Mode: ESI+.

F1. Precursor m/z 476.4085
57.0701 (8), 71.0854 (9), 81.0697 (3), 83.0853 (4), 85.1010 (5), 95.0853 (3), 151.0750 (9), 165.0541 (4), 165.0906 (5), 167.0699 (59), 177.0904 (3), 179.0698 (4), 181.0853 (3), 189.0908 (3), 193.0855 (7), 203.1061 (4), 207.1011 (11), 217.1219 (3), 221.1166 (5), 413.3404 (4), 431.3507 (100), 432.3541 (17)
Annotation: Tentative composition C30H54NO3+. The call may need more than this one scan. Confidence 0.65. Eluted at 10.1 min.
Assigned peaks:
  431.3507 C28H47O3+ loss of C2H7N
  413.3404 C28H45O2+ loss of C2H9NO
  221.1166 C13H17O3+
  207.1011 C12H15O3+
  203.1061 C13H15O2+
  193.0855 C11H13O3+
  167.0699 C9H11O3+
  165.0906 C10H13O2+
  165.0541 C9H9O3+
  151.0750 C9H11O2+
  85.1010 C6H13+
  71.0854 C5H11+
  57.0701 C4H9+

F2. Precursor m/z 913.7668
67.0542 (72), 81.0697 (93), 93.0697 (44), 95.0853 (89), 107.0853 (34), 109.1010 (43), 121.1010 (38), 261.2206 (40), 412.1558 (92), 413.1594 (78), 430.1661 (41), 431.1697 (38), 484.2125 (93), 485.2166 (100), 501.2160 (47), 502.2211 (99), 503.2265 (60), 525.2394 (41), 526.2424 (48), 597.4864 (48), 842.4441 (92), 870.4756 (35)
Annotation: Tentative composition C57H102NO7+. The selected precursor is its M+1 isotope peak. Eluted at 10.2 min.

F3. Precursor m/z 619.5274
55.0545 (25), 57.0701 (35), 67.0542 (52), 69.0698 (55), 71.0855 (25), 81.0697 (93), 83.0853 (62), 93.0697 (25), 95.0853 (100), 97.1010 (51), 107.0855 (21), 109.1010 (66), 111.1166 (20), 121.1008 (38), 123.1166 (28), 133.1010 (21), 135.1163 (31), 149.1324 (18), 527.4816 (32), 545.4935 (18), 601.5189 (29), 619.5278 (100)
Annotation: C39H71O5+; most likely C39H70O5 as [M+H]+. No structure assigned. Confidence 0.82. Eluted at 10.1 min.
Assigned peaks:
  619.5278 precursor
  601.5189 C39H69O4+ loss of H2O
  545.4935 C36H65O3+ loss of C3H6O2
  527.4816 C36H63O2+ loss of C3H8O3
  149.1324 C11H17+
  135.1163 C10H15+
  133.1010 C10H13+
  123.1166 C9H15+
  121.1008 C9H13+
  111.1166 C8H15+
  109.1010 C8H13+
  107.0855 C8H11+
  97.1010 C7H13+
  95.0853 C7H11+
  93.0697 C7H9+
  83.0853 C6H11+
  81.0697 C6H9+
  71.0855 C5H11+
  69.0698 C5H9+
  67.0542 C5H7+
  57.0701 C4H9+
  55.0545 C4H7+

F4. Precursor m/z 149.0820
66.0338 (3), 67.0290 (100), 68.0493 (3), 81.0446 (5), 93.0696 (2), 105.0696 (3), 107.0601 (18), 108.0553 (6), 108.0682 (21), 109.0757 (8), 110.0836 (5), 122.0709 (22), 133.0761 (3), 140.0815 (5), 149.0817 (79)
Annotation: C7H9N4+; most likely C7H8N4 as [M+H]+. No structure assigned. Confidence 0.79. Eluted at 10.2 min.
Assigned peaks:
  149.0817 precursor
  122.0709 C6H8N3+ loss of HCN
  109.0757 C6H9N2+ loss of CN2
  108.0682 C6H8N2+•
  108.0553 C5H6N3+ loss of C2H3N
  107.0601 C6H7N2+ loss of CH2N2
  81.0446 C4H5N2+ loss of C3H4N2
  67.0290 C3H3N2+ loss of C4H6N2
Structure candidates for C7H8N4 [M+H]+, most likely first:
  17% (4,6-Dimethylpyrimidin-2-yl)cyanamide, Cc1cc(C)nc(NC#N)n1
  10% (2,6-dimethylpyrimidin-4-yl)cyanamide, Cc1cc(NC#N)nc(C)n1
  6% 5,7-dimethyl-[1,2,4]triazolo[1,5-a]pyrimidine, Cc1cc(C)n2ncnc2n1
  67% other

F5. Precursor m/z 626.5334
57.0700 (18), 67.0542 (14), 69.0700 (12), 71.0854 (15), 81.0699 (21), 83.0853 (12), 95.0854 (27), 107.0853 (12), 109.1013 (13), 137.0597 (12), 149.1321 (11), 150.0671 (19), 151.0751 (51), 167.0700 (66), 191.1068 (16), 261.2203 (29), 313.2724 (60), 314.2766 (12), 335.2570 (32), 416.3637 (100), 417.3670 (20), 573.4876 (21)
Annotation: Composition C37H72NO6+; not identified further. This scan alone may not settle the call. Confidence 0.95. Eluted at 10.2 min.
Assigned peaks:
  573.4876 C37H65O4+ loss of 2 H2O + NH3
  335.2570 C21H35O3+
  313.2724 C19H37O3+
  261.2203 C18H29O+
  191.1068 C12H15O2+
  167.0700 C9H11O3+
  151.0751 C9H11O2+
  150.0671 C9H10O2+•
  149.1321 C11H17+
  137.0597 C8H9O2+
  109.1013 C8H13+
  107.0853 C8H11+
  95.0854 C7H11+
  83.0853 C6H11+
  81.0699 C6H9+
  71.0854 C5H11+
  69.0700 C5H9+
  67.0542 C5H7+
  57.0700 C4H9+

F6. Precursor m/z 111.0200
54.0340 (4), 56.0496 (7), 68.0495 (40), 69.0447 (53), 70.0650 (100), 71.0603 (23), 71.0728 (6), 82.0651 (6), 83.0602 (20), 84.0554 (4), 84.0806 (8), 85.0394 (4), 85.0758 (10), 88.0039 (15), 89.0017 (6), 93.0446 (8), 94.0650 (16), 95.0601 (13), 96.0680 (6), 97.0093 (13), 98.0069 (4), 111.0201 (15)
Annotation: No annotation. Eluted at 10.2 min.

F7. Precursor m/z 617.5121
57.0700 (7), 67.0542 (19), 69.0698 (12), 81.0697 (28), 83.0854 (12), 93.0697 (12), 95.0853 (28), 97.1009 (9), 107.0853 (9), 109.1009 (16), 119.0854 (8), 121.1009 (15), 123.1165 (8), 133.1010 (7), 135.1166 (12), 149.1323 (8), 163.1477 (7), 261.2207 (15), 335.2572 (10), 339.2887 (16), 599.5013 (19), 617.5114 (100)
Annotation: Tentative composition C39H69O5+. Confidence 0.70. Eluted at 10.2 min.
Assigned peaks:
  617.5114 precursor
  599.5013 C39H67O4+ loss of H2O
  339.2887 C21H39O3+
  335.2572 C21H35O3+
  261.2207 C18H29O+
  163.1477 C12H19+
  149.1323 C11H17+
  135.1166 C10H15+
  133.1010 C10H13+
  123.1165 C9H15+
  121.1009 C9H13+
  119.0854 C9H11+
  109.1009 C8H13+
  107.0853 C8H11+
  97.1009 C7H13+
  95.0853 C7H11+
  93.0697 C7H9+
  83.0854 C6H11+
  81.0697 C6H9+
  69.0698 C5H9+
  67.0542 C5H7+
  57.0700 C4H9+

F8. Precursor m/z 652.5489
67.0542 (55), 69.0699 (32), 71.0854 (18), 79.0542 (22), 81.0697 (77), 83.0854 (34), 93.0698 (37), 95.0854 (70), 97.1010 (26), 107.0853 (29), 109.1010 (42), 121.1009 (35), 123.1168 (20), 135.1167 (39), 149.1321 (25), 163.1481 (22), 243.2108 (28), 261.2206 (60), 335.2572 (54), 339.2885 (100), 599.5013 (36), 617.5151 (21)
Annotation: Tentative composition C39H74NO6+. Eluted at 10.2 min.
Assigned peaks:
  599.5013 C39H67O4+ loss of 2 H2O + NH3
  339.2885 C21H39O3+
  335.2572 C21H35O3+
  261.2206 C18H29O+
  243.2108 C18H27+
  163.1481 C12H19+
  149.1321 C11H17+
  135.1167 C10H15+
  123.1168 C9H15+
  121.1009 C9H13+
  109.1010 C8H13+
  107.0853 C8H11+
  97.1010 C7H13+
  95.0854 C7H11+
  93.0698 C7H9+
  83.0854 C6H11+
  81.0697 C6H9+
  79.0542 C6H7+
  71.0854 C5H11+
  69.0699 C5H9+
  67.0542 C5H7+

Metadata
MS platform: Q Exactive
This injection: run type: blank; method: C18 reverse phase, positive ESI, Q Exactive
Project: Chemical and Genetic Fungal Diversity
